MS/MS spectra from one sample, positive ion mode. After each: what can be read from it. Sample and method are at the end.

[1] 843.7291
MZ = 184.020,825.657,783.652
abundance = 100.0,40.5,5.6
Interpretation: Tentative composition C49H100N2O6P+. This scan alone may not settle the call. Some main peaks are unassigned, so the spectrum may be mixed. tR 1505 s.

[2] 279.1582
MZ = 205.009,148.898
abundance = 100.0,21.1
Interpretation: Tentative composition C16H23O4+. Some main peaks are unassigned, so the spectrum may be mixed. tR 1507 s.

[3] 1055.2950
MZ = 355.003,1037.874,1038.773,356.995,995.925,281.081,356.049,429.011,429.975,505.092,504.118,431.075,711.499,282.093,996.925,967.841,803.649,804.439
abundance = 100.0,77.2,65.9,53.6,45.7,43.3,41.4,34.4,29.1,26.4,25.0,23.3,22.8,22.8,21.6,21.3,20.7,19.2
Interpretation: Reads as siloxane background ion. This scan alone may not settle the call. tR 1509 s.

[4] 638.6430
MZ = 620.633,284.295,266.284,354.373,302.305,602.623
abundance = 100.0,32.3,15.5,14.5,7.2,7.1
ion = C41H82NO2+ (H2O lost),C18H38NO+,C18H36N+,C23H48NO+,C18H40NO2+,C41H80NO+ (2 H2O lost)
Interpretation: Likely the lipid Cer 41:0;O2 (C41H83NO3, [M+H]+). tR 1510 s.

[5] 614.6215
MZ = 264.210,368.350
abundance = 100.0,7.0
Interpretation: Ion formula C42H80NO+; adduct and structure open. This scan alone may not settle the call. Some main peaks are unassigned, so the spectrum may be mixed. tR 1518 s.

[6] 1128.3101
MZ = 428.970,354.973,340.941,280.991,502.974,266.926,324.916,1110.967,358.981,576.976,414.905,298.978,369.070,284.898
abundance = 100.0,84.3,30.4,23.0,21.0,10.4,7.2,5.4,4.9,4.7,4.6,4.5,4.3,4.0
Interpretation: Reads as siloxane background ion. This scan alone may not settle the call. tR 1524 s.

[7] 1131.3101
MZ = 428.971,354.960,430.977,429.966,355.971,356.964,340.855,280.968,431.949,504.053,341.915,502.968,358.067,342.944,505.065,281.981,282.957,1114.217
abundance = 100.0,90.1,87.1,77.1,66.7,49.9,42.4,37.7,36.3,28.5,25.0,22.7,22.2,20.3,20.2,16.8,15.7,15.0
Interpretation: Reads as siloxane background ion. This scan alone may not settle the call. tR 1524 s.

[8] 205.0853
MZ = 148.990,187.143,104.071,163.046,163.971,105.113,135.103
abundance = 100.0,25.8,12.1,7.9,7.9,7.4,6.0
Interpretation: Tentative composition C12H13O3+. This scan alone may not settle the call. Some main peaks are unassigned, so the spectrum may be mixed. tR 1528 s.

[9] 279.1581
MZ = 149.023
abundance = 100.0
ion = C8H5O3+
Interpretation: Likely formula C16H22O4 ([M+H]+, ion C16H23O4+). Likely class: Benzene and substituted derivatives. tR 1535 s.
Possible structures for C16H22O4 [M+H]+ (probability): Dibutyl phthalate, CCCCOC(=O)c1ccccc1C(=O)OCCCC, p=27% | Diisobutyl phthalate, CC(C)COC(=O)c1ccccc1C(=O)OCC(C)C, p=7% | Octyl hydrogen phthalate, CCCCCCCCOC(=O)c1ccccc1C(=O)O, p=6% | none of these, p=60%

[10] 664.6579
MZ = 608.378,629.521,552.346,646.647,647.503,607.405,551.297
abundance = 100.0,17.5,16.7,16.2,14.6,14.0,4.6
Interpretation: Tentative composition C43H86NO3+. Some main peaks are unassigned, so the spectrum may be mixed. tR 1540 s.

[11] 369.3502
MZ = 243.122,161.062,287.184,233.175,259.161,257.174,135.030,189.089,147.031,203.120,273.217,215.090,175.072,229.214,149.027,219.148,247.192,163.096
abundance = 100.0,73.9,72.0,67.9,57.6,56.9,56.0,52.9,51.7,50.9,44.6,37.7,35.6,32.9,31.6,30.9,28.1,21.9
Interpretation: Ion formula C27H45+; adduct and structure open. This scan alone may not settle the call. Some main peaks are unassigned, so the spectrum may be mixed. tR 1541 s.

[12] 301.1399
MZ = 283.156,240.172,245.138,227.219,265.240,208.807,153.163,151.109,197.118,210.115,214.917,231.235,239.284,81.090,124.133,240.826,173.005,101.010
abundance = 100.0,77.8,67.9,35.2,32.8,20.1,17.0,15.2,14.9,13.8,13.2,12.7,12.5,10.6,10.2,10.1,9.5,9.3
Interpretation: Tentative composition C16H22NaO4+. This scan alone may not settle the call. tR 1543 s.

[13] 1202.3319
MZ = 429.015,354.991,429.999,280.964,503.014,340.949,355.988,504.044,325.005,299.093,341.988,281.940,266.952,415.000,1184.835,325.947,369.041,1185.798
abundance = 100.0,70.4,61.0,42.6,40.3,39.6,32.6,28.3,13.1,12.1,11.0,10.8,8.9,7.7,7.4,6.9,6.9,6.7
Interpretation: Reads as siloxane background ion. This scan alone may not settle the call. tR 1543 s.

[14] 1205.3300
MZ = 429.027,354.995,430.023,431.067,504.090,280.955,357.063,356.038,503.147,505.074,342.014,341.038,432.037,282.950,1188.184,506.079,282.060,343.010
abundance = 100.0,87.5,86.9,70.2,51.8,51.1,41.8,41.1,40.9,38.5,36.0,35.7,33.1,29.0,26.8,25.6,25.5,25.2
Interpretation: Reads as siloxane background ion. This scan alone may not settle the call. tR 1545 s.

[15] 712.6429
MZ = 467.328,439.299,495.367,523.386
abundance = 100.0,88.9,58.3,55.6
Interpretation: Ion formula C43H86NO6+; adduct and structure open. This scan alone may not settle the call. Some main peaks are unassigned, so the spectrum may be mixed. tR 1552 s.

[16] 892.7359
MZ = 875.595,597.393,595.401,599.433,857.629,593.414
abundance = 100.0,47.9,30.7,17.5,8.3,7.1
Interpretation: Ion formula C57H98NO6+; adduct and structure open. This scan alone may not settle the call. Some main peaks are unassigned, so the spectrum may be mixed. tR 1558 s.

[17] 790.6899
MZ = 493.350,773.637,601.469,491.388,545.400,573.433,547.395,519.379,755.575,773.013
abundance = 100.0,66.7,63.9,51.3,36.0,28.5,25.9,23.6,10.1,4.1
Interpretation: Tentative composition C49H92NO6+. tR 1560 s.

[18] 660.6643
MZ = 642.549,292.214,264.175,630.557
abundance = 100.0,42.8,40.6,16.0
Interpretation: Ion formula C44H86NO2+; adduct and structure open. This scan alone may not settle the call. Some main peaks are unassigned, so the spectrum may be mixed. tR 1561 s.

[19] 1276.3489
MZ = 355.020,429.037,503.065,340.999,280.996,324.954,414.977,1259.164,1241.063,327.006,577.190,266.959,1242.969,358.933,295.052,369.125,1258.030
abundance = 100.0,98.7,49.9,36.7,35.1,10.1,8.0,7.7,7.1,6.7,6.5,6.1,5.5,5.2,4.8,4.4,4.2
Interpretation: Reads as siloxane background ion. This scan alone may not settle the call. tR 1563 s.

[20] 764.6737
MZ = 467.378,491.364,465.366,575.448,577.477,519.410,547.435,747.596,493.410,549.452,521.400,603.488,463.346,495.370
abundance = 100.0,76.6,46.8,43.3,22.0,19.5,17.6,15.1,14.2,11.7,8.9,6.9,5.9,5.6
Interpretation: Ion formula C47H90NO6+; adduct and structure open. This scan alone may not settle the call. Some main peaks are unassigned, so the spectrum may be mixed. tR 1566 s.

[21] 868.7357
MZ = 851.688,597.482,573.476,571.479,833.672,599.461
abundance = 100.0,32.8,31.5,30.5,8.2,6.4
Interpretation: Ion formula C55H98NO6+; adduct and structure open. This scan alone may not settle the call. tR 1577 s.

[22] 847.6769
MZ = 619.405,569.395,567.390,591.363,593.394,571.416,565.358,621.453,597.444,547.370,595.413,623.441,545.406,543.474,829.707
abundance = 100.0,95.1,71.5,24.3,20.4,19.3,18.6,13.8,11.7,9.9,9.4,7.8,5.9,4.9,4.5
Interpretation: Tentative composition C55H91O6+. This scan alone may not settle the call. Some main peaks are unassigned, so the spectrum may be mixed. tR 1581 s.

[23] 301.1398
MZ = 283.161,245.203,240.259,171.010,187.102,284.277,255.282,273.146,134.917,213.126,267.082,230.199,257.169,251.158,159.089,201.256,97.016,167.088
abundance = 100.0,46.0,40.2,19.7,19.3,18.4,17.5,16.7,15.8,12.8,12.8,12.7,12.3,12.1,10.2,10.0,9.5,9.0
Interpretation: Ion formula C16H22NaO4+; adduct and structure open. Another ion of the same compound would help confirm this. tR 1583 s.

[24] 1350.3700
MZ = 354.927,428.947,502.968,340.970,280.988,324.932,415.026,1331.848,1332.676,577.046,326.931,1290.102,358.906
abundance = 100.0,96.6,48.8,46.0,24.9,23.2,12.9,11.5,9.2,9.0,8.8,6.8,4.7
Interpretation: Reads as siloxane background ion. This scan alone may not settle the call. tR 1584 s.

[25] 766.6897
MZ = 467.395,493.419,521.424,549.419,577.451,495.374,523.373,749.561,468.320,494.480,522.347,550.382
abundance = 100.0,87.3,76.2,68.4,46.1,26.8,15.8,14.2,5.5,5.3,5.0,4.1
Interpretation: Ion formula C47H92NO6+; adduct and structure open. Some main peaks are unassigned, so the spectrum may be mixed. tR 1590 s.

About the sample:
Species: Homo sapiens
Instrument: LTQ Velos ETD
Study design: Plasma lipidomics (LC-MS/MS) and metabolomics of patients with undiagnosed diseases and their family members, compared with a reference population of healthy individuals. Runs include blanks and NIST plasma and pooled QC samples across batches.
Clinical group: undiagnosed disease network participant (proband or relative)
Method: LC-MS/MS lipidomics, positive mode
Material: blood plasma
Study: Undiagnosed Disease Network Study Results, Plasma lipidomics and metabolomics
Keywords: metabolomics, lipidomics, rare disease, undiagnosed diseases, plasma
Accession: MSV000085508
